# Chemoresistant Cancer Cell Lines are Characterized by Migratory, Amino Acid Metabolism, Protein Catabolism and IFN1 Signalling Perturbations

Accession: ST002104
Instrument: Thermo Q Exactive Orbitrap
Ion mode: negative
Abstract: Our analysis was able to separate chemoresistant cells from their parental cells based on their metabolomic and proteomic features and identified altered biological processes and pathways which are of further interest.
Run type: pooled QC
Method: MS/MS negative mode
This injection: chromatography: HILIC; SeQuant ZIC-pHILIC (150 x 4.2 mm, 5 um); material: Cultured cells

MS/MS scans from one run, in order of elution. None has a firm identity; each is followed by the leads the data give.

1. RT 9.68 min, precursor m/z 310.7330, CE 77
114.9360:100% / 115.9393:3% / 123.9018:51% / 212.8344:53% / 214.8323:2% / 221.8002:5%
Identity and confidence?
Likely inorganic or metal-containing ion. (p = 0.80)

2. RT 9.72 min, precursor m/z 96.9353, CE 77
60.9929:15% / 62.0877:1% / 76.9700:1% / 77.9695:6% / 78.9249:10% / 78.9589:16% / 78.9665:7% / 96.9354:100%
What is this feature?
Likely inorganic or metal-containing ion. (p = 0.80) The spectrum may be mixed.

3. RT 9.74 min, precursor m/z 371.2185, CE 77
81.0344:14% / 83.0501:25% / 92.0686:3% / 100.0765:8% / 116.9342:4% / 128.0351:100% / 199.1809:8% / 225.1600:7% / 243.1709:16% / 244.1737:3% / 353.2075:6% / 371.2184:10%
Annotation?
Not annotated.

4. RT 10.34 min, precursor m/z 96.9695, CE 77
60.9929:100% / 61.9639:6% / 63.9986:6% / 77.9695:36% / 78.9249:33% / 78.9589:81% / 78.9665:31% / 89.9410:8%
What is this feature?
Mass differences fit H2O to 78.9589, HCl to 60.9929.

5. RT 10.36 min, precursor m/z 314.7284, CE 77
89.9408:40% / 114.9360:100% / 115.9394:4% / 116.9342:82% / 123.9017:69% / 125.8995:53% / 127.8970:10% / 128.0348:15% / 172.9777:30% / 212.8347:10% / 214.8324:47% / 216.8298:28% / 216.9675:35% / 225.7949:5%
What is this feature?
Likely inorganic or metal-containing ion. (p = 0.80)

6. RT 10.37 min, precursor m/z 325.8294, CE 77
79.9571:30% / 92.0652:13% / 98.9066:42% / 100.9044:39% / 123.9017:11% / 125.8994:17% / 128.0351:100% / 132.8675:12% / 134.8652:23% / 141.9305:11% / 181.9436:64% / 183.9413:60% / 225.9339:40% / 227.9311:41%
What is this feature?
Likely inorganic or metal-containing ion. (p = 0.80)

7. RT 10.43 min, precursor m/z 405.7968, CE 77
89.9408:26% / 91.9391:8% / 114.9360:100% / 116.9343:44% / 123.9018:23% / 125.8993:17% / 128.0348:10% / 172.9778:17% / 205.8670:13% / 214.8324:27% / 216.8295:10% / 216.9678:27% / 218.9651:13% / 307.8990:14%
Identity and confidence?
Likely inorganic or metal-containing ion. (p = 0.80)

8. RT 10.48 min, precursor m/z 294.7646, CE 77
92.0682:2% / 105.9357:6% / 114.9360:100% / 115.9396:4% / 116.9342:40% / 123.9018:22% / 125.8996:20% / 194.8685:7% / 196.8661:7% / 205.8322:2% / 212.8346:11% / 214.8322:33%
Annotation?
Likely inorganic or metal-containing ion. (p = 0.80)

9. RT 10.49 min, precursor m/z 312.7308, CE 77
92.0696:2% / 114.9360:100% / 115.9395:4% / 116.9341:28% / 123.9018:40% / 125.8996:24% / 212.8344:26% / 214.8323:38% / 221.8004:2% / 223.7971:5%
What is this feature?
Likely inorganic or metal-containing ion. (p = 0.80)

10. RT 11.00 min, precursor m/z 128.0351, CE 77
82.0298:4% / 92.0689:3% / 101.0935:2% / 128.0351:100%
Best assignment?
Ion formula C5H6NO3-; adduct and structure open.

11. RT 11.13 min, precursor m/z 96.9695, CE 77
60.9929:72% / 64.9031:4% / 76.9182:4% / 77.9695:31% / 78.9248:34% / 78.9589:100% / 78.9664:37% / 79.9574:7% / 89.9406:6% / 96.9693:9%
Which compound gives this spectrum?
Mass differences fit H2O to 78.9589, HCl to 60.9929.

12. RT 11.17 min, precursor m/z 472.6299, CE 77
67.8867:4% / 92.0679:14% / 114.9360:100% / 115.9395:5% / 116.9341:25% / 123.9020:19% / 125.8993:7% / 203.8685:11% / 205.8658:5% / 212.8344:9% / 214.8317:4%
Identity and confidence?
Likely inorganic or metal-containing ion. (p = 0.80)

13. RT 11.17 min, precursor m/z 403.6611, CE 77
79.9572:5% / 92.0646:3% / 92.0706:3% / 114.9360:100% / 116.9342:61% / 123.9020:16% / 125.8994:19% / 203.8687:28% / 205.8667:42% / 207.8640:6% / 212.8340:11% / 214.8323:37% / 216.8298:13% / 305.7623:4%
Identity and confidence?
Likely inorganic or metal-containing ion. (p = 0.80)

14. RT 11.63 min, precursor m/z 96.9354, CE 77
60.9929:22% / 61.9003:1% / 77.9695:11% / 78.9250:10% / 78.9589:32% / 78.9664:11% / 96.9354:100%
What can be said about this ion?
Likely inorganic or metal-containing ion. (p = 0.80) The spectrum may be mixed.

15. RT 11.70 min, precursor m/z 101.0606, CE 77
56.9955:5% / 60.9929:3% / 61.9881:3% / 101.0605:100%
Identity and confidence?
Ion formula C5H9O2-; adduct and structure open. May be an in-source fragment.

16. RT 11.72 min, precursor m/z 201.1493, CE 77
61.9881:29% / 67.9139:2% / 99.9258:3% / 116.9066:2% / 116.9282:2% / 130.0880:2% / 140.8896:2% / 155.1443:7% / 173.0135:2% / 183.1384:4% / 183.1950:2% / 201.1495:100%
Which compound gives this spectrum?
Tentative composition C11H21O3-.

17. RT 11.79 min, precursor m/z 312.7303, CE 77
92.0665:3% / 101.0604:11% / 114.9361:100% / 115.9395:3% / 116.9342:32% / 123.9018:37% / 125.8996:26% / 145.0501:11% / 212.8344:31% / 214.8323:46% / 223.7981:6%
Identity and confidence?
Likely inorganic or metal-containing ion. (p = 0.80)

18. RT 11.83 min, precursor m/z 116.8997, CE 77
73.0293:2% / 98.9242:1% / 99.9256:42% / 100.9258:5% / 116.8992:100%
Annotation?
Likely inorganic or metal-containing ion. (p = 0.80)

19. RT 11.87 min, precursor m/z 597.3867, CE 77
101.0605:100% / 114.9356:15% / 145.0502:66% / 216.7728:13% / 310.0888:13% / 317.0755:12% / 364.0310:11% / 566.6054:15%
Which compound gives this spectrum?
Unknown.

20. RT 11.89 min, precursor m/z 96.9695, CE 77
60.9929:88% (CHO3- loss of HCl) / 77.9695:38% / 78.9249:36% / 78.9589:100% (CClO2- loss of H2O) / 78.9664:40% / 79.9570:5% / 89.9405:5% / 96.9697:7% (CH2ClO3- precursor)
What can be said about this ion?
Likely formula CH3ClO3 ([M-H]-, ion CH2ClO3-). (p = 0.73).
Ranked candidates for CH3ClO3 [M-H]-: chloromethanetriol, OC(O)(O)Cl: 0.14 | dihydroxymethyl hypochlorite, OC(O)OCl: 0.07 | OOC(O)Cl (in silico): 0.06 | none of these: 0.73

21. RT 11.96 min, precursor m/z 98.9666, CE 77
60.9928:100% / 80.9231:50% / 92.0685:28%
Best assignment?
Tentative composition CH2ClO3-. What was isolated is the M+2 isotope of that ion. (p = 0.73)

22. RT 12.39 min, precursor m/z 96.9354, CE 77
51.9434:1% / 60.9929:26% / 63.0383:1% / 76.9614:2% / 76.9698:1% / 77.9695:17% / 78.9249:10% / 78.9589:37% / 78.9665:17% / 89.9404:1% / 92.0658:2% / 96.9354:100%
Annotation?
Likely inorganic or metal-containing ion. (p = 0.80) The spectrum may be mixed.

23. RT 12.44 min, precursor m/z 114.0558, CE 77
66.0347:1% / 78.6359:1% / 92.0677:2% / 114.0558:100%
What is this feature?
Tentative composition C5H8NO2-. This scan alone may not settle the call.

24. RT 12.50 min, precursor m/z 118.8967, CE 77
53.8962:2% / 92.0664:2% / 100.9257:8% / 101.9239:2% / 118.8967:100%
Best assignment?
Likely inorganic or metal-containing ion. (p = 0.80)

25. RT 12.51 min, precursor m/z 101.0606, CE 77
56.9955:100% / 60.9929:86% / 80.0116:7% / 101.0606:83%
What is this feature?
Tentative composition C5H9O2-. Some main peaks are unassigned, so the spectrum may be mixed. The spectrum may be mixed.

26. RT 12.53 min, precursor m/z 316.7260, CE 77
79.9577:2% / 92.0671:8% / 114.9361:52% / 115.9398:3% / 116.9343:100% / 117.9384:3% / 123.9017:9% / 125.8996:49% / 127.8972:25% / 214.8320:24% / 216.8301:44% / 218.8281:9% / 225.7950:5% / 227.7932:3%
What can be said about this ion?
Likely inorganic or metal-containing ion. (p = 0.80)

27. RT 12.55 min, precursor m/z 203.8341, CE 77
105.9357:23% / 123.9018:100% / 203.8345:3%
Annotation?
Likely inorganic or metal-containing ion. (p = 0.80)

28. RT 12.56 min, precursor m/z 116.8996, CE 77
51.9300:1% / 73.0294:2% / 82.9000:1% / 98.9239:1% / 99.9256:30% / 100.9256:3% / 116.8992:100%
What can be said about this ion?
Likely inorganic or metal-containing ion. (p = 0.80)

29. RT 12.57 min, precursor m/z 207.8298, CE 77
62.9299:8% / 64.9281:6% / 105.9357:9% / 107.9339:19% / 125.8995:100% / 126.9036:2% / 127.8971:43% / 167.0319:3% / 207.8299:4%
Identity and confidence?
Likely inorganic or metal-containing ion. (p = 0.80)
